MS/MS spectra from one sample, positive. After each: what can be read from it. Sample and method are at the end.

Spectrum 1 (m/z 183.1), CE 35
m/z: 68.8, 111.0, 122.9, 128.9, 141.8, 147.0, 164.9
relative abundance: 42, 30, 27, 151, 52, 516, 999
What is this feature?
Best ion formula, uncertain: C6H15O6+. The call may need more than this one scan. Eluted at 75.6 min.

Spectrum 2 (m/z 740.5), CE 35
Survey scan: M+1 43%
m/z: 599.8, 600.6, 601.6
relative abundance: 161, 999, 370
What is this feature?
Best ion formula, uncertain: C41H75NO8P+. The call may need more than this one scan. Eluted at 76.0 min.

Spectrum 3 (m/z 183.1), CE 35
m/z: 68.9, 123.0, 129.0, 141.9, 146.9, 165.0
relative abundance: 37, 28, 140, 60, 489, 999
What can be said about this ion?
Best ion formula, uncertain: C6H15O6+. The call may need more than this one scan. Eluted at 76.1 min.

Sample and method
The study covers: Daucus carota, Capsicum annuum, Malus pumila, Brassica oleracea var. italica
Acquired on: LTQ-FT (Thermo Fisher Scientific)
Sample metadata: tissue: fruit; isolate: KDRI2022_SE62_KP001; organism: Malus pumila
Project: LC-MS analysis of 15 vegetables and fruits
